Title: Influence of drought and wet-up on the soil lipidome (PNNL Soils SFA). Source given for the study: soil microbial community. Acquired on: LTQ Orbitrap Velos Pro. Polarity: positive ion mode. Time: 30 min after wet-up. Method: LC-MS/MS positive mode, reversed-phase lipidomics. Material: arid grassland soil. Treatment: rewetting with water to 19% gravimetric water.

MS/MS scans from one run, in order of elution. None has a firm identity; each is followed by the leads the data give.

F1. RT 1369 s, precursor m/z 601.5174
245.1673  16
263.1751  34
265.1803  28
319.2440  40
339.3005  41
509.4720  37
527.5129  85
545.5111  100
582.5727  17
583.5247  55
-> Best ion formula, uncertain: C39H69O4+. A better scan would help confirm this. Much of the strong signal is not assigned to this ion.

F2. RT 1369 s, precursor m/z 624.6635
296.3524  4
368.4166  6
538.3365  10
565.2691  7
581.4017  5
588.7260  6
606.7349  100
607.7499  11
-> Reads as inorganic or metal-containing ion. A better scan would help confirm this. (p = 0.78)

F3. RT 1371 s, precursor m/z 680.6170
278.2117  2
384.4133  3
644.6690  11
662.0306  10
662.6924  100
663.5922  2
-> Reads as inorganic or metal-containing ion. (p = 0.80)

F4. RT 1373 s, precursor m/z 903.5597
503.2433  23
537.2484  66 <C32H33N4O4+>
538.2562  65 <C34H36NO5+>
565.2435  62 <C33H33N4O5+>
581.2748  23 <C34H37N4O5+>
606.2460  14 <C37H36NO7+>
607.2540  35 <C35H35N4O6+>
625.2644  100 <C35H37N4O7+>
885.5502  23 <C55H73N4O6+>
903.5599  17 <C55H75N4O7+ (precursor)>
-> [M+H]+ of C55H74N4O7; a weak lead is C=Cc1c(C)c2cc3nc(c4c5nc(cc6[nH]c(cc1[nH]2)c(C)c6CC)C(C)=C5C(=O)OC4(O)C(=O)OC)C(CCC(=O)OCC=C(C)CCCC(C)CCCC(C)CCCC(C)C)C3C or something close to it. Likely class: Tetrapyrroles and derivatives. (p = 0.63).
Candidates for C55H74N4O7 [M+H]+, with the chance of each: C=Cc1c(C)c2cc3nc(c4c5nc(cc6[nH]c(cc1[nH]2)c(C)c6CC)C(C)=C5C(=O)OC4(O)C(=O)OC)C(CCC(=O)OCC=C(C)CCCC(C)CCCC(C)CCCC(C)C)C3C (63%) | none of these (37%)

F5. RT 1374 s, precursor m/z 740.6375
236.1886  3
456.4947  22
474.4952  30
475.5295  3
484.5116  20
485.4996  2
502.4951  100 <C34H64NO+>
503.4406  9
721.8182  2
722.7650  12
-> Ion C44H86NO7+, likely [M+H]+ of C44H85NO7; structure open. Likely class: Glycerolipids. A better scan would help confirm this. (p = 0.92)

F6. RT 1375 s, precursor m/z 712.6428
162.1121  1
460.3989  6 <C26H54NO5+>
461.4022  1
474.4148  4 <C27H56NO5+>
488.4301  45 <C28H58NO5+>
489.4328  9
712.6431  100 <C43H86NO6+ (precursor)>
-> Best ion formula, uncertain: C43H86NO6+.

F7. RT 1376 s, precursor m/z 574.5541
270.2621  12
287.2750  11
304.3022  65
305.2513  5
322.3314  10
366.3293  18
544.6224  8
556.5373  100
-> Best ion formula, uncertain: C38H72NO2+. A better scan would help confirm this.

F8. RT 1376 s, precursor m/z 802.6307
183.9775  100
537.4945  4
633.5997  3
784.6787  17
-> Best ion formula, uncertain: C45H89NO8P+. A better scan would help confirm this.

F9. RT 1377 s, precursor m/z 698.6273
261.2209  14 <C18H29O+>
264.2679  15 <C18H34N+>
278.2473  38 <C18H32NO+>
282.2785  35 <C18H36NO+>
296.2579  32 <C18H34NO2+>
300.2890  13 <C18H38NO2+>
314.2683  13 <C18H36NO3+>
644.5957  16 <C42H78NO3+>
662.6069  64 <C42H80NO4+>
680.6163  100 <C42H82NO5+>
-> Ion C42H84NO6+, likely [M+H]+ of C42H83NO6; structure open. (p = 0.98)

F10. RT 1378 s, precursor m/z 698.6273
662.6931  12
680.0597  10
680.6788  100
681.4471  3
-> The ion is C42H84NO6+. A better scan would help confirm this. Much of the strong signal is not assigned to this ion.

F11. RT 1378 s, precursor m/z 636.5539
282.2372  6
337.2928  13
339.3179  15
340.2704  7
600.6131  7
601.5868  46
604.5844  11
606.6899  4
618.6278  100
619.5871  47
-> The ion is C39H74NO5+. A better scan would help confirm this. Much of the strong signal is not assigned to this ion.

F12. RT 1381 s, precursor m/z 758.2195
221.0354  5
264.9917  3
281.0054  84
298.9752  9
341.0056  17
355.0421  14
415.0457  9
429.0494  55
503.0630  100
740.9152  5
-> Reads as siloxane background ion. A better scan would help confirm this. (p = 0.93)

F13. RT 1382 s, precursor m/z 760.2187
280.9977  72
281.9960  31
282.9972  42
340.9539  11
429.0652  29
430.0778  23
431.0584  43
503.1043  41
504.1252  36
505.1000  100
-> Reads as siloxane background ion. A better scan would help confirm this. (p = 0.93)

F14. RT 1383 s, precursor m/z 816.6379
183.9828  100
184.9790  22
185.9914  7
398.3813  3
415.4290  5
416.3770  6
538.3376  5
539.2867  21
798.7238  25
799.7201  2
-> Best ion formula, uncertain: C46H89NO8P+. What was isolated is the M+2 isotope of that ion.

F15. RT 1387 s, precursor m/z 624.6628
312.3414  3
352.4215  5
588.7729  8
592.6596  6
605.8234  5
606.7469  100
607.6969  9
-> Reads as inorganic or metal-containing ion. A better scan would help confirm this. (p = 0.78)

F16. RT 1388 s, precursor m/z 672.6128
252.2680  16 <C17H34N+>
264.2678  43 <C18H34N+>
265.2518  20 <C18H33O+>
282.2784  100 <C18H36NO+>
300.2888  37 <C18H38NO2+>
318.2995  6 <C18H40NO3+>
340.2836  6 <C20H38NO3+>
618.5804  23 <C40H76NO3+>
636.5911  43 <C40H78NO4+>
654.6011  56 <C40H80NO5+>
-> A weak lead: Cer 40:0;O5, C40H81NO6, [M+H]+. (p = 0.68)

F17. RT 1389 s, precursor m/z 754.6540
236.1018  2
456.4399  21 <C28H58NO3+>
474.4388  28
475.4457  3
488.4358  3
498.4794  20
502.4770  6
516.4750  100
517.4342  10
736.7666  2
-> Ion C45H88NO7+, likely [M+H]+ of C45H87NO7; structure open. Likely class: Glycerolipids. A better scan would help confirm this. (p = 0.93)

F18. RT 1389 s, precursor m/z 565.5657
281.2941  40 <C18H37N2+>
282.2782  100 <C18H36NO+>
299.3046  75 <C18H39N2O+>
309.3253  40 <C20H41N2+>
310.3094  98 <C20H40NO+>
327.3358  72 <C20H43N2O+>
536.5750  6
547.5557  3
565.5678  22 <C36H73N2O2+ (precursor)>
-> Likely N-[2-(hexadecanoylamino)ethyl]octadecanamide, CCCCCCCCCCCCCCCCCC(=O)NCCNC(=O)CCCCCCCCCCCCCCC or a close isomer (C36H72N2O2, [M+H]+). Likely class: Fatty Acyls. (p = 0.73).
Candidates for C36H72N2O2 [M+H]+, with the chance of each: N-[2-(hexadecanoylamino)ethyl]octadecanamide, CCCCCCCCCCCCCCCCCC(=O)NCCNC(=O)CCCCCCCCCCCCCCC (73%) | none of these (27%)

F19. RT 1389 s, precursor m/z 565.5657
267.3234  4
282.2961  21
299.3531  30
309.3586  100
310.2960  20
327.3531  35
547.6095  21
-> The ion is C36H73N2O2+. A better scan would help confirm this. Much of the strong signal is not assigned to this ion.

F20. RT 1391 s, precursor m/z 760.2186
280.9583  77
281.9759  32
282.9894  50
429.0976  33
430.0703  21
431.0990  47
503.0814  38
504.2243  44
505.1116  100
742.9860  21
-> Reads as siloxane background ion. A better scan would help confirm this. (p = 0.93)

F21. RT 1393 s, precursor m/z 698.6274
261.2207  12 <C18H29O+>
278.2471  31 <C18H32NO+>
279.2310  7 <C18H31O2+>
296.2578  26 <C18H34NO2+>
314.2681  12 <C18H36NO3+>
384.3829  9 <C24H50NO2+>
644.5958  7 <C42H78NO3+>
662.6068  44 <C42H80NO4+>
680.6168  100 <C42H82NO5+>
698.6256  6 <C42H84NO6+ (precursor)>
-> Ion C42H84NO6+, likely [M+H]+ of C42H83NO6; structure open. (p = 0.99)

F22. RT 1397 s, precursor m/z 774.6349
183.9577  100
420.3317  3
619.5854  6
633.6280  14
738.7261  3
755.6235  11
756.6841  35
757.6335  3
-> Best ion formula, uncertain: C44H89NO7P+. A better scan would help confirm this. Much of the strong signal is not assigned to this ion.

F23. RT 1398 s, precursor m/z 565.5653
281.2945  30 <C18H37N2+>
282.2784  99 <C18H36NO+>
299.3049  48 <C18H39N2O+>
309.3256  28 <C20H41N2+>
310.3097  100 <C20H40NO+>
327.3361  46 <C20H43N2O+>
565.5694  7 <C36H73N2O2+ (precursor)>
-> Likely N-[2-(hexadecanoylamino)ethyl]octadecanamide, CCCCCCCCCCCCCCCCCC(=O)NCCNC(=O)CCCCCCCCCCCCCCC or a close isomer (C36H72N2O2, [M+H]+). Likely class: Fatty Acyls. (p = 0.73).
Candidates for C36H72N2O2 [M+H]+, with the chance of each: N-[2-(hexadecanoylamino)ethyl]octadecanamide, CCCCCCCCCCCCCCCCCC(=O)NCCNC(=O)CCCCCCCCCCCCCCC (73%) | none of these (27%)

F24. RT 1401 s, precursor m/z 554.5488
284.2578  36 <C17H34NO2+>
312.2889  100 <C19H38NO2+>
316.3201  12 <C19H42NO2+>
340.3199  5 <C21H42NO2+>
344.3513  5 <C21H46NO2+>
536.5386  30 <C35H70NO2+>
-> A weak lead: Cer 35:0;O2, C35H71NO3, [M+H]+. (p = 0.66)

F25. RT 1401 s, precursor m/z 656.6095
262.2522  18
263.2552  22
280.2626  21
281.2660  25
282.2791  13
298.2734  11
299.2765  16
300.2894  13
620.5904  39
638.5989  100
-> Neutral losses: H2O to 638.5989, 2 H2O to 620.5904.

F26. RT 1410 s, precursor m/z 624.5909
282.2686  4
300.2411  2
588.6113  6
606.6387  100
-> The ion is C39H78NO4+. A better scan would help confirm this.

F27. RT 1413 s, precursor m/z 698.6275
245.2259  13 <C18H29+>
262.2523  65 <C18H32N+>
263.2364  18 <C18H31O+>
278.2472  11 <C18H32NO+>
280.2627  72 <C18H34NO+>
296.2578  10 <C18H34NO2+>
298.2733  34 <C18H36NO2+>
644.5960  23 <C42H78NO3+>
662.6066  53 <C42H80NO4+>
680.6165  100 <C42H82NO5+>
-> Ion C42H84NO6+, likely [M+H]+ of C42H83NO6; structure open. Likely class: Sphingolipids. (p = 0.99)

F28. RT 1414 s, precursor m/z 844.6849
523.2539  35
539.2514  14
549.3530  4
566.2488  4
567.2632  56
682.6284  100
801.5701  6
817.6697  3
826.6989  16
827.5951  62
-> Best ion formula, uncertain: C48H94NO10+. Much of the strong signal is not assigned to this ion.

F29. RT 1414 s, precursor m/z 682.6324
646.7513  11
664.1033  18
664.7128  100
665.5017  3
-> Best ion formula, uncertain: C42H84NO5+. Much of the strong signal is not assigned to this ion.

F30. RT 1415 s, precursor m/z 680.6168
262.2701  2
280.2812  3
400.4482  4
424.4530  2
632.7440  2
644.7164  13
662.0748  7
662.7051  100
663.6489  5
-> The ion is C42H82NO5+. A better scan would help confirm this. Much of the strong signal is not assigned to this ion.
